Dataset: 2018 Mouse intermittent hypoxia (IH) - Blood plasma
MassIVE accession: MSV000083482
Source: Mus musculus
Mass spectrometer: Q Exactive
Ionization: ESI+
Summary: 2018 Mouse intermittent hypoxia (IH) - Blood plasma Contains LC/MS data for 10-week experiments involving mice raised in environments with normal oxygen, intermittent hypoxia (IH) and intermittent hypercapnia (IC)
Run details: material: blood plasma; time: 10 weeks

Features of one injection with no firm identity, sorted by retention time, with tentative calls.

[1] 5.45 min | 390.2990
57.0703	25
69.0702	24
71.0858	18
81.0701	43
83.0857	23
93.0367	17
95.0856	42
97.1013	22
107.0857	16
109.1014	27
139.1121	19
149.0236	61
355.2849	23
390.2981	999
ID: The ion is C22H41NNaO3+. This ion alone may not settle the call. Estimated probability 0.95.
Fragment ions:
- 57.0703 C4H9+
- 69.0702 C5H9+
- 71.0858 C5H11+
- 81.0701 C6H9+
- 83.0857 C6H11+
- 95.0856 C7H11+
- 97.1013 C7H13+
- 107.0857 C8H11+
- 109.1014 C8H13+
- 139.1121 C9H15O+
- 390.2981 C22H41NNaO3+ precursor

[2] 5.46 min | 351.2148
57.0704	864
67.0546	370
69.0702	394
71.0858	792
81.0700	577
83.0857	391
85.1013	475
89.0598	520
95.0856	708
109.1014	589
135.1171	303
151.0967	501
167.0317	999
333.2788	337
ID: Ion formula probably C18H32NaO5+. This ion alone may not settle the call. Estimated probability 0.57.
Fragment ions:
- 57.0704 C4H9+
- 67.0546 C5H7+
- 69.0702 C5H9+
- 71.0858 C5H11+
- 81.0700 C6H9+
- 83.0857 C6H11+
- 85.1013 C6H13+
- 95.0856 C7H11+
- 109.1014 C8H13+
- 135.1171 C10H15+
- 151.0967 C6H15O4+
- 167.0317 C6H8NaO4+

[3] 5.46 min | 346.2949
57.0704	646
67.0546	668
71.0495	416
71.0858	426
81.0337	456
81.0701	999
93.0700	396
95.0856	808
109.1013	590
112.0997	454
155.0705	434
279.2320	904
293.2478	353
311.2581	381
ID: C19H40NO4+; most likely C19H36O4 as [M+NH4]+. No structure assigned. Estimated probability 0.76.
Fragment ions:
- 57.0704 C4H9+
- 67.0546 C5H7+
- 71.0495 C4H7O+
- 71.0858 C5H11+
- 81.0337 C5H5O+
- 81.0701 C6H9+
- 93.0700 C7H9+
- 95.0856 C7H11+
- 109.1013 C8H13+
- 155.0705 C8H11O3+
- 279.2320 C18H31O2+
- 293.2478 C19H33O2+
- 311.2581 C19H35O3+

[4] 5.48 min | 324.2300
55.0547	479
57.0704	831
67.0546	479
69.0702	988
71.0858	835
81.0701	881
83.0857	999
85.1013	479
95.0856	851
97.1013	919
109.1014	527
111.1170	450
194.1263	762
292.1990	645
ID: Ion formula probably C17H35KNO2+. This ion alone may not settle the call. Estimated probability 0.84.
Fragment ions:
- 55.0547 C4H7+
- 57.0704 C4H9+
- 67.0546 C5H7+
- 69.0702 C5H9+
- 71.0858 C5H11+
- 81.0701 C6H9+
- 83.0857 C6H11+
- 85.1013 C6H13+
- 95.0856 C7H11+
- 97.1013 C7H13+
- 109.1014 C8H13+
- 111.1170 C8H15+

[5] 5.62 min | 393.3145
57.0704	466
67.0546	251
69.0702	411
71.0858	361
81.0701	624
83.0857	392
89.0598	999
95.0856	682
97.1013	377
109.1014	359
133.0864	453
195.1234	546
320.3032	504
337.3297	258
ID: Low-mass fragments fit 133.0864 C6H13O3+, 109.1014 C8H13+, 97.1013 C7H13+, 95.0856 C7H11+, 89.0598 C4H9O2+, 83.0857 C6H11+, 81.0701 C6H9+, 71.0858 C5H11+, 69.0702 C5H9+, 67.0546 C5H7+, 57.0704 C4H9+. Often a marker: 133.0864 (polyethylene glycol unit), 89.0598 (polyethylene glycol unit); isomers are possible. No confident formula. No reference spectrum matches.

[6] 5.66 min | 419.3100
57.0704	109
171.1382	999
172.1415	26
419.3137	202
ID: Low-mass fragments fit 171.1382 C10H19O2+, 57.0704 C4H9+. No confident formula. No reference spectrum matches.

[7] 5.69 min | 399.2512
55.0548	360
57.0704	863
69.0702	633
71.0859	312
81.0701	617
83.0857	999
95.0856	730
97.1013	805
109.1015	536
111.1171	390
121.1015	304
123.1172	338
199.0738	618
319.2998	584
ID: [M+H]+ of C18H39O7P; best candidate, uncertain: Tri(butoxyethyl)phosphate, CCCCOCCOP(=O)(OCCOCCCC)OCCOCCCC. This scan alone may not settle the call. Estimated probability 0.63.
Candidates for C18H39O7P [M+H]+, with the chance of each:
- Tri(butoxyethyl)phosphate, CCCCOCCOP(=O)(OCCOCCCC)OCCOCCCC, p=0.63
- tris[2-(2-methylpropoxy)ethyl] phosphate, CC(C)COCCOP(=O)(OCCOCC(C)C)OCCOCC(C)C, p=0.03
- tris(2-butan-2-yloxyethyl) phosphate, CCC(C)OCCOP(=O)(OCCOC(C)CC)OCCOC(C)CC, p=0.03
- not listed, p=0.31
Fragment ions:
- 55.0548 C4H7+
- 57.0704 C4H9+
- 69.0702 C5H9+
- 71.0859 C5H11+
- 81.0701 C6H9+
- 83.0857 C6H11+
- 95.0856 C7H11+
- 97.1013 C7H13+
- 109.1015 C8H13+
- 111.1171 C8H15+
- 121.1015 C9H13+
- 123.1172 C9H15+
- 199.0738 C6H16O5P+

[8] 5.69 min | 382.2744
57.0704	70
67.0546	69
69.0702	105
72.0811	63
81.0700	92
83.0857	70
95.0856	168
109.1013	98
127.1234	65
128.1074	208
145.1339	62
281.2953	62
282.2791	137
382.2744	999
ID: Low-mass fragments fit 145.1339 C7H17N2O+, 128.1074 C7H14NO+, 127.1234 C7H15N2+, 109.1013 C8H13+, 95.0856 C7H11+, 83.0857 C6H11+, 81.0700 C6H9+, 72.0811 C4H10N+, 69.0702 C5H9+, 67.0546 C5H7+, 57.0704 C4H9+. No confident formula. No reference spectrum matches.

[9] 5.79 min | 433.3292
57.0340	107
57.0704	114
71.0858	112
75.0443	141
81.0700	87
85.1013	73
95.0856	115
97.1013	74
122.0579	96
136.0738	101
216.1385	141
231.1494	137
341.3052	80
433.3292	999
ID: The ion is C25H46NaO4+. This ion alone may not settle the call. Estimated probability 0.97.
Fragment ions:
- 57.0340 C3H5O+
- 57.0704 C4H9+
- 71.0858 C5H11+
- 75.0443 C3H7O2+
- 81.0700 C6H9+
- 85.1013 C6H13+
- 95.0856 C7H11+
- 97.1013 C7H13+
- 341.3052 C21H41O3+
- 433.3292 C25H46NaO4+ precursor

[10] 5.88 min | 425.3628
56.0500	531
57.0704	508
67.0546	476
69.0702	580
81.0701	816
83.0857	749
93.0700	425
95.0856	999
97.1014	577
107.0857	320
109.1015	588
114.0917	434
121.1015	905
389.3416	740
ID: C26H49O4+; most likely C26H48O4 as [M+H]+. No structure assigned. Estimated probability 0.81.
Fragment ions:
- 57.0704 C4H9+
- 67.0546 C5H7+
- 69.0702 C5H9+
- 81.0701 C6H9+
- 83.0857 C6H11+
- 93.0700 C7H9+
- 95.0856 C7H11+
- 97.1014 C7H13+
- 107.0857 C8H11+
- 109.1015 C8H13+
- 121.1015 C9H13+
- 389.3416 C26H45O2+

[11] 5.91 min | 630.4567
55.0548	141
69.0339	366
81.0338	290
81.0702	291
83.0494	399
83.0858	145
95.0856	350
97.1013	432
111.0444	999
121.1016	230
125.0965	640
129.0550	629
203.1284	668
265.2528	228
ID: Low-mass fragments fit 129.0550 C6H9O3+, 125.0965 C8H13O+, 121.1016 C9H13+, 111.0444 C6H7O2+, 97.1013 C7H13+, 95.0856 C7H11+, 83.0858 C6H11+, 83.0494 C5H7O+, 81.0702 C6H9+, 81.0338 C5H5O+, 69.0339 C4H5O+, 55.0548 C4H7+. Tentative formulas, best first: C34H64NO9+ 0.32. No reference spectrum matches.

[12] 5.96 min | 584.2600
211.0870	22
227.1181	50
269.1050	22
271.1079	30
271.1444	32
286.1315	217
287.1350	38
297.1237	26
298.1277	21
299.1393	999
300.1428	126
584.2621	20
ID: Tentative formulas, best first: C30H38N3O9+ 0.16. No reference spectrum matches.

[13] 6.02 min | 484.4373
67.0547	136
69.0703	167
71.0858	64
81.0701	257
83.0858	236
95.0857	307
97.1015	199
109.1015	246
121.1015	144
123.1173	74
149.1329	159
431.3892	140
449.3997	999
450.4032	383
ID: Ion formula probably C29H58NO4+. Estimated probability 0.56.
Fragment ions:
- 67.0547 C5H7+
- 69.0703 C5H9+
- 71.0858 C5H11+
- 81.0701 C6H9+
- 83.0858 C6H11+
- 95.0857 C7H11+
- 97.1015 C7H13+
- 109.1015 C8H13+
- 121.1015 C9H13+
- 123.1173 C9H15+
- 149.1329 C11H17+
- 431.3892 C29H51O2+
- 449.3997 C29H53O3+

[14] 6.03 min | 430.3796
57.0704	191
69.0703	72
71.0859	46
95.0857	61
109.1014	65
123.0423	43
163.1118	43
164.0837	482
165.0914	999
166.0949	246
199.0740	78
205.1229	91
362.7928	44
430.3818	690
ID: Low-mass fragments fit 165.0914 C10H13O2+, 109.1014 C8H13+, 95.0857 C7H11+, 69.0703 C5H9+, 57.0704 C4H9+. No confident formula. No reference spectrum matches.

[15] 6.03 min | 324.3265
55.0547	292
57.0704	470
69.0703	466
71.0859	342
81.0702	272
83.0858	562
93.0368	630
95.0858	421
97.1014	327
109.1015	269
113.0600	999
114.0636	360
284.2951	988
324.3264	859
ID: The ion is C21H42NO+. Estimated probability 0.90.
Fragment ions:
- 55.0547 C4H7+
- 57.0704 C4H9+
- 69.0703 C5H9+
- 71.0859 C5H11+
- 81.0702 C6H9+
- 83.0858 C6H11+
- 95.0858 C7H11+
- 97.1014 C7H13+
- 109.1015 C8H13+
- 284.2951 C18H38NO+
- 324.3264 C21H42NO+ precursor

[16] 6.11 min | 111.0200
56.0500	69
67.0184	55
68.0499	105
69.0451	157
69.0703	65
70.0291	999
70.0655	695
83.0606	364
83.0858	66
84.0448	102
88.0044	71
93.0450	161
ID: Low-mass fragments fit 67.0184 C4H3O+. No confident formula. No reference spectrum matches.

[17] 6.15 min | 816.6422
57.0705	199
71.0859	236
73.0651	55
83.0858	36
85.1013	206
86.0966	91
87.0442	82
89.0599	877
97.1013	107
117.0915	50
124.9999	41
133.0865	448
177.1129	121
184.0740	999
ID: Low-mass fragments fit 133.0865 C6H13O3+, 117.0915 C6H13O2+, 97.1013 C7H13+, 89.0599 C4H9O2+, 87.0442 C4H7O2+, 86.0966 C5H12N+, 85.1013 C6H13+, 73.0651 C4H9O+, 71.0859 C5H11+, 57.0705 C4H9+. Often a marker: 133.0865 (polyethylene glycol unit), 89.0599 (polyethylene glycol unit); isomers are possible. No confident formula. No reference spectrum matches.

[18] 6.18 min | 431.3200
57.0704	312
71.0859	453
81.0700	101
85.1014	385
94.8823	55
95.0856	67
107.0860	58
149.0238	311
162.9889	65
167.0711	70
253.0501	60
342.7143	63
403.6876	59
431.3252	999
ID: Tentative formulas, best first: C24H47O4S+ 0.83. If right, neutral C24H46O4S, [M+H]+. Assuming C24H47O4S+: fragment formulas: 167.0711 C9H11O3+, 107.0860 C8H11+, 95.0856 C7H11+, 85.1014 C6H13+, 81.0700 C6H9+, 71.0859 C5H11+, 57.0704 C4H9+. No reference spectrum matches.

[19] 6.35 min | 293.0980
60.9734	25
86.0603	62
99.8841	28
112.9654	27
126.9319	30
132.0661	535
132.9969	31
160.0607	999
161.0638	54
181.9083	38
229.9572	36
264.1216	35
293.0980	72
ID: [M+H]+ of C10H16N2O8; probably EDTA, O=C(O)CN(CCN(CC(=O)O)CC(=O)O)CC(=O)O or a near isomer. Estimated probability 0.83.
Candidates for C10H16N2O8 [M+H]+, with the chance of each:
- EDTA, O=C(O)CN(CCN(CC(=O)O)CC(=O)O)CC(=O)O, p=0.46
- not listed, p=0.54
Fragment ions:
- 86.0603 C4H8NO+
- 132.0661 C5H10NO3+
- 160.0607 C6H10NO4+
- 293.0980 C10H17N2O8+ precursor

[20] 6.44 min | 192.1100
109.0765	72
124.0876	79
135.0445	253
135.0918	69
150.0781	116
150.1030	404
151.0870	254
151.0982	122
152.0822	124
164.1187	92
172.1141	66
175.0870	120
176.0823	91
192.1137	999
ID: Low-mass fragments fit 109.0765 C6H9N2+. No confident formula. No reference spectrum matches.

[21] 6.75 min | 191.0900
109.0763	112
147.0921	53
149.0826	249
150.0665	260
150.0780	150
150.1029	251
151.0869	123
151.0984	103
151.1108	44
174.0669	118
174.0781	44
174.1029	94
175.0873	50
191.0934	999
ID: Ion formula probably C9H11N4O+. Estimated probability 0.83.
Fragment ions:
- 109.0763 C6H9N2+
- 149.0826 C7H9N4+
- 150.0665 C7H8N3O+
- 151.0869 C8H11N2O+
- 174.0669 C9H8N3O+
- 191.0934 C9H11N4O+ precursor

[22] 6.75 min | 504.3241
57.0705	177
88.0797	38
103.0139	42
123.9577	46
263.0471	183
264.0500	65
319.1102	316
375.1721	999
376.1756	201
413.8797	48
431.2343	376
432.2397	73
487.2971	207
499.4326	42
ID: [M+NH4]+ of C29H43O4P; best candidate, uncertain: CC(C)(C)c1cc2c(c(C(C)(C)C)c1)OP(=O)(O)Oc1c(cc(C(C)(C)C)cc1C(C)(C)C)C2. Estimated probability 0.61.
Candidates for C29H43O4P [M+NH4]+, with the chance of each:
- CC(C)(C)c1cc2c(c(C(C)(C)C)c1)OP(=O)(O)Oc1c(cc(C(C)(C)C)cc1C(C)(C)C)C2, p=0.61
- not listed, p=0.39
Fragment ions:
- 57.0705 C4H9+
- 263.0471 C13H12O4P+
- 319.1102 C17H20O4P+
- 375.1721 C21H28O4P+
- 431.2343 C25H36O4P+
- 487.2971 C29H44O4P+

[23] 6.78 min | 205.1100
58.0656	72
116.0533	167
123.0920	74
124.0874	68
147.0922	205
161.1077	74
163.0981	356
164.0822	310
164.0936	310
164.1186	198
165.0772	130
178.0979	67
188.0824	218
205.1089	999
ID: Low-mass fragments fit 163.0981 C8H11N4+, 161.1077 C10H13N2+, 147.0922 C9H11N2+, 124.0874 C6H10N3+, 123.0920 C7H11N2+, 58.0656 C3H8N+. No confident formula. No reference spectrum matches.

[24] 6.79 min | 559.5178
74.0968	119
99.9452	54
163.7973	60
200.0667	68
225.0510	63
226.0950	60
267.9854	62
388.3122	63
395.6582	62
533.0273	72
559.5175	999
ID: The ion is C34H68N2NaO2+. This ion alone may not settle the call.

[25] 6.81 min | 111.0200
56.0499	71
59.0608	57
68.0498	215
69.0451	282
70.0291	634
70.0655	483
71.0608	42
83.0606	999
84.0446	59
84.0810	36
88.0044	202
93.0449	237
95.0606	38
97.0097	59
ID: No confident formula. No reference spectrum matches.

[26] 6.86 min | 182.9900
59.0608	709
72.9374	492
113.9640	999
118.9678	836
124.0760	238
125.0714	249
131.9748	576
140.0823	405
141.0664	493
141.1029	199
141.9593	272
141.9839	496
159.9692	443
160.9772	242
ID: Reads as inorganic or metal-containing ion. This scan alone may not settle the call. Estimated probability 0.78.

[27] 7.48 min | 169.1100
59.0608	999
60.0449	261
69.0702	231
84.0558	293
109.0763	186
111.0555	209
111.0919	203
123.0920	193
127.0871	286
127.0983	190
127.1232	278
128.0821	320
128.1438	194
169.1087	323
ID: Ion formula probably C7H13N4O+. Estimated probability 0.85.
Fragment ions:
- 59.0608 C2H7N2+
- 60.0449 C2H6NO+
- 69.0702 C5H9+
- 84.0558 C3H6N3+
- 109.0763 C6H9N2+
- 111.0555 C5H7N2O+
- 111.0919 C6H11N2+
- 127.0871 C6H11N2O+
- 127.0983 C5H11N4+
- 128.0821 C5H10N3O+
- 169.1087 C7H13N4O+ precursor

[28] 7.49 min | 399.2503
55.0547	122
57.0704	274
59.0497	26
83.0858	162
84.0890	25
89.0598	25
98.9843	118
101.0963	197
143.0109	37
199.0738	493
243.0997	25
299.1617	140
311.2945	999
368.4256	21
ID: Likely Tri(butoxyethyl)phosphate, CCCCOCCOP(=O)(OCCOCCCC)OCCOCCCC (C18H39O7P, [M+H]+). Estimated probability 0.90.
Candidates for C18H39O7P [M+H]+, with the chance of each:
- Tri(butoxyethyl)phosphate, CCCCOCCOP(=O)(OCCOCCCC)OCCOCCCC, p=0.90
- not listed, p=0.10
Fragment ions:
- 55.0547 C4H7+
- 57.0704 C4H9+ (piece *CCCC)
- 83.0858 C6H11+
- 98.9843 H4O4P+
- 101.0963 C6H13O+ (piece *CCOCCCC)
- 199.0738 C6H16O5P+
- 299.1617 C12H28O6P+ (piece *OP(=O)(OCCOCCCC)OCCOCCCC)

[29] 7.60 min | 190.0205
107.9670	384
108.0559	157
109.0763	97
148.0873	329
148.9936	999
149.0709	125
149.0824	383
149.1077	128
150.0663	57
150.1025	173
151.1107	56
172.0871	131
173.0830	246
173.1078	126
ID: No confident formula. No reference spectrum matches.
